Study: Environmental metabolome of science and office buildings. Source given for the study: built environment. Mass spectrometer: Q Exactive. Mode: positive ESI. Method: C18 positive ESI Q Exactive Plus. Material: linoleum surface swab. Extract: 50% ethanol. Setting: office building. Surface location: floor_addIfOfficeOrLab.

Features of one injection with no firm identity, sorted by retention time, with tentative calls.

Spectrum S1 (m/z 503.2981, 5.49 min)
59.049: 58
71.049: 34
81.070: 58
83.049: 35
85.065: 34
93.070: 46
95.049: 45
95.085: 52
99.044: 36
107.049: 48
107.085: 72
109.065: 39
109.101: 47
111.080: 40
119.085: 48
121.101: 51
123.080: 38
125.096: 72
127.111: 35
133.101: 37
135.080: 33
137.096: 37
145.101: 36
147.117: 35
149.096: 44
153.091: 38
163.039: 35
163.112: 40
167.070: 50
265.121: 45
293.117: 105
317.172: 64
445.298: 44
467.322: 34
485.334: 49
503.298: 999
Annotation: Ion formula probably C22H48O10P+. This spectrum alone may not be enough to confirm it. Confidence 0.60.
Ranked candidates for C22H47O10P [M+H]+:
0.12 CCCCOCCOCCOP(=O)(OCCOCCOCCC)OCCOCCOCCC (in silico)
0.88 not listed
Assigned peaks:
m/z 59.049 C3H7O+
m/z 71.049 C4H7O+
m/z 81.070 C6H9+
m/z 83.049 C5H7O+
m/z 85.065 C5H9O+
m/z 93.070 C7H9+
m/z 95.049 C6H7O+
m/z 95.085 C7H11+
m/z 99.044 C5H7O2+
m/z 107.049 C7H7O+
m/z 107.085 C8H11+
m/z 109.065 C7H9O+
m/z 109.101 C8H13+
m/z 111.080 C7H11O+
m/z 119.085 C9H11+
m/z 121.101 C9H13+
m/z 123.080 C8H11O+
m/z 125.096 C8H13O+
m/z 127.111 C8H15O+
m/z 133.101 C10H13+
m/z 135.080 C9H11O+
m/z 137.096 C9H13O+
m/z 145.101 C11H13+
m/z 147.117 C11H15+
m/z 149.096 C10H13O+
m/z 153.091 C9H13O2+
m/z 163.039 C9H7O3+
m/z 163.112 C11H15O+
m/z 167.070 C9H11O3+
m/z 317.172 C12H30O7P+
m/z 503.298 precursor

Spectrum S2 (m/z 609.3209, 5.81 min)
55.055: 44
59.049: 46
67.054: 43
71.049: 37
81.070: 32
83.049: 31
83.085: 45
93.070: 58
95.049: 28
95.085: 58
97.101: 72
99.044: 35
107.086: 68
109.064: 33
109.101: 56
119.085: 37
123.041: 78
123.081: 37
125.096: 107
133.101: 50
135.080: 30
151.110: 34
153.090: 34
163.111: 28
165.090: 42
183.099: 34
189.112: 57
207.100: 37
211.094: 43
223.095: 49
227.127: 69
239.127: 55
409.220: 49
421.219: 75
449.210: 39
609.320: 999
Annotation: By mass alone: 133.101 C10H13+, 125.096 C8H13O+, 123.081 C8H11O+, 119.085 C9H11+, 109.101 C8H13+, 107.086 C8H11+, 97.101 C7H13+, 95.085 C7H11+, 93.070 C7H9+, 83.085 C6H11+, 83.049 C5H7O+, 81.070 C6H9+, 71.049 C4H7O+, 67.054 C5H7+, 59.049 C3H7O+, 55.055 C4H7+. No formula scored well. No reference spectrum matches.

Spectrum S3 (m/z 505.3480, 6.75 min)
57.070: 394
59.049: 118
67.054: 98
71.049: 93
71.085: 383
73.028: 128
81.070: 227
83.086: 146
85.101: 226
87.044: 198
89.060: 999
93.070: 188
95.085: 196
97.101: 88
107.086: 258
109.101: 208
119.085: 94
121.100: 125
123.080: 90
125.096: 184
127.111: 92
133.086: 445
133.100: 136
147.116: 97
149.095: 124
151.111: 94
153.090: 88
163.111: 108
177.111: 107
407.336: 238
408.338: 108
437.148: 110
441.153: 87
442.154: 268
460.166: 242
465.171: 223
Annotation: By mass alone: 147.116 C11H15+, 133.100 C10H13+, 133.086 C6H13O3+, 125.096 C8H13O+, 121.100 C9H13+, 119.085 C9H11+, 109.101 C8H13+, 107.086 C8H11+, 97.101 C7H13+, 95.085 C7H11+, 93.070 C7H9+, 89.060 C4H9O2+, 87.044 C4H7O2+, 85.101 C6H13+, 83.086 C6H11+, 81.070 C6H9+, 73.028 C3H5O2+, 71.085 C5H11+, 71.049 C4H7O+, 67.054 C5H7+, 59.049 C3H7O+, 57.070 C4H9+. Often a marker: 133.086 (polyethylene glycol unit), 89.060 (polyethylene glycol unit); isomers are possible. Formula candidates: C25H49N2O8+ (85% of fragment height). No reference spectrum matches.

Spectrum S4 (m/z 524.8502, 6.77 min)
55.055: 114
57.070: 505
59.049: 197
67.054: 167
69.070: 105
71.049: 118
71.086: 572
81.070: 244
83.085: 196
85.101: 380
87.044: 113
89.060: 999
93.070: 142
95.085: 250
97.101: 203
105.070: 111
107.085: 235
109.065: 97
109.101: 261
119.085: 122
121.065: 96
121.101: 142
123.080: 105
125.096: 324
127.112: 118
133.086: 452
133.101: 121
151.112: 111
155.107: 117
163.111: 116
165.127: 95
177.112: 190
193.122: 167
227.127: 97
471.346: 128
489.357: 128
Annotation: By mass alone: 163.111 C11H15O+, 155.107 C9H15O2+, 151.112 C10H15O+, 133.101 C10H13+, 133.086 C6H13O3+, 127.112 C8H15O+, 125.096 C8H13O+, 123.080 C8H11O+, 121.101 C9H13+, 121.065 C8H9O+, 119.085 C9H11+, 109.101 C8H13+, 109.065 C7H9O+, 107.085 C8H11+, 105.070 C8H9+, 97.101 C7H13+, 95.085 C7H11+, 93.070 C7H9+, 89.060 C4H9O2+, 87.044 C4H7O2+, 85.101 C6H13+, 83.085 C6H11+, 81.070 C6H9+, 71.086 C5H11+, 71.049 C4H7O+, 69.070 C5H9+, 67.054 C5H7+, 59.049 C3H7O+, 57.070 C4H9+, 55.055 C4H7+. Often a marker: 133.086 (polyethylene glycol unit), 89.060 (polyethylene glycol unit); isomers are possible. No formula scored well. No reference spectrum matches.

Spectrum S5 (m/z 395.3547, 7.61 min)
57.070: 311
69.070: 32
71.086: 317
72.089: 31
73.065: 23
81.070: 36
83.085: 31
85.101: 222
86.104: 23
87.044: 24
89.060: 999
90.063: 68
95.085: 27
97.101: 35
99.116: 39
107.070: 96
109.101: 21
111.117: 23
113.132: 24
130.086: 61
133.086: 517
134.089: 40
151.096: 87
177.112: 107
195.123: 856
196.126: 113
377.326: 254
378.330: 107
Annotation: Ion formula probably C21H48NO5+. The selected precursor is its M+1 isotope peak. Confidence 0.66.

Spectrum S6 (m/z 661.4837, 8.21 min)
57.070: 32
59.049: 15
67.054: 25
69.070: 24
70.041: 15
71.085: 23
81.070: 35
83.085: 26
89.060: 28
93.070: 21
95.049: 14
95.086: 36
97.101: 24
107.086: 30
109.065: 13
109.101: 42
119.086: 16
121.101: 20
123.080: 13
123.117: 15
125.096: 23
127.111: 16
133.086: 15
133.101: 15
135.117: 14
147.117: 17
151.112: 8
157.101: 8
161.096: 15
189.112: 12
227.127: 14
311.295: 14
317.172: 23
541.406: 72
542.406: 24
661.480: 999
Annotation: By mass alone: 157.101 C12H13+, 151.112 C10H15O+, 147.117 C11H15+, 135.117 C10H15+, 133.101 C10H13+, 133.086 C6H13O3+, 127.111 C8H15O+, 125.096 C8H13O+, 123.117 C9H15+, 123.080 C8H11O+, 121.101 C9H13+, 119.086 C9H11+, 109.101 C8H13+, 109.065 C7H9O+, 107.086 C8H11+, 97.101 C7H13+, 95.086 C7H11+, 95.049 C6H7O+, 93.070 C7H9+, 89.060 C4H9O2+, 83.085 C6H11+, 81.070 C6H9+, 71.085 C5H11+, 69.070 C5H9+, 67.054 C5H7+, 59.049 C3H7O+, 57.070 C4H9+. Often a marker: 133.086 (polyethylene glycol unit), 89.060 (polyethylene glycol unit); isomers are possible. No formula scored well. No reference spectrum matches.

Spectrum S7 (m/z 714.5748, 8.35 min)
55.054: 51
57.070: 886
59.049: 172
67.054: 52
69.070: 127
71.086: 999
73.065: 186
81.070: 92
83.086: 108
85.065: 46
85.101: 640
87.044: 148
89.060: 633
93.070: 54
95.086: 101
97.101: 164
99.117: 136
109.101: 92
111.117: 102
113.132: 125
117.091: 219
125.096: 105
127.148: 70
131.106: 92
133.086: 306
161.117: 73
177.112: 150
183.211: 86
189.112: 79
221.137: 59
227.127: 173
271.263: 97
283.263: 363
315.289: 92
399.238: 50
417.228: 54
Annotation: Ion C37H80NO11+, likely [M+NH4]+ of C37H76O11; structure open. Class: Organooxygen compounds. Confidence 0.81.
Ranked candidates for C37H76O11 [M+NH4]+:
0.43 CCCCCCCCCCCCCOCC(C)OCC(C)OCC(C)OCC(C)OCCOCCOCCOCCOCCOCCO
0.05 CCCCCCCCCCCCCCOCC(C)OCC(C)OCC(C)OCCOCCOCCOCCOCCOCCOCCO
0.52 not listed
Assigned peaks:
m/z 55.054 C4H7+
m/z 57.070 C4H9+
m/z 59.049 C3H7O+
m/z 67.054 C5H7+
m/z 69.070 C5H9+
m/z 71.086 C5H11+
m/z 73.065 C4H9O+
m/z 81.070 C6H9+
m/z 83.086 C6H11+
m/z 85.065 C5H9O+
m/z 85.101 C6H13+
m/z 87.044 C4H7O2+
m/z 93.070 C7H9+
m/z 95.086 C7H11+
m/z 97.101 C7H13+
m/z 99.117 C7H15+
m/z 109.101 C8H13+
m/z 111.117 C8H15+
m/z 113.132 C8H17+
m/z 117.091 C6H13O2+
m/z 125.096 C8H13O+
m/z 127.148 C9H19+
m/z 131.106 C7H15O2+
m/z 161.117 C8H17O3+
m/z 183.211 C13H27+
m/z 189.112 C9H17O4+
m/z 227.127 C12H19O4+
m/z 271.263 C17H35O2+
m/z 283.263 C18H35O2+
m/z 315.289 C19H39O3+

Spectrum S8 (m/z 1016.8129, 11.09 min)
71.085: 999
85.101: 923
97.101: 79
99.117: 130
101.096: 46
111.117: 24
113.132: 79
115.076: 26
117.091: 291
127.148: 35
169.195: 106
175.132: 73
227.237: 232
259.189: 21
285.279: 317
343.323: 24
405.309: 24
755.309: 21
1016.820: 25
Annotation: By mass alone: 169.195 C12H25+, 117.091 C6H13O2+, 113.132 C8H17+, 99.117 C7H15+, 97.101 C7H13+, 85.101 C6H13+, 71.085 C5H11+. No formula scored well. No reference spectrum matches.

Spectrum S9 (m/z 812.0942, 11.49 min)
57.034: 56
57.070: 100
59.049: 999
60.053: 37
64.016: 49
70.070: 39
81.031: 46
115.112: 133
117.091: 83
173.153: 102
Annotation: By mass alone: 173.153 C10H21O2+, 117.091 C6H13O2+, 115.112 C7H15O+, 59.049 C3H7O+, 57.070 C4H9+, 57.034 C3H5O+. No formula scored well. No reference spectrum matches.

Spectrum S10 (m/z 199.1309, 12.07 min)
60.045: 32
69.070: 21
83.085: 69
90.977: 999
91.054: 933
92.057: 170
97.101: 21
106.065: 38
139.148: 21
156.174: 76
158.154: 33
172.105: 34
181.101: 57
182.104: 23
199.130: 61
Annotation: The ion is C14H16N+. The selected precursor is its M+1 isotope peak.
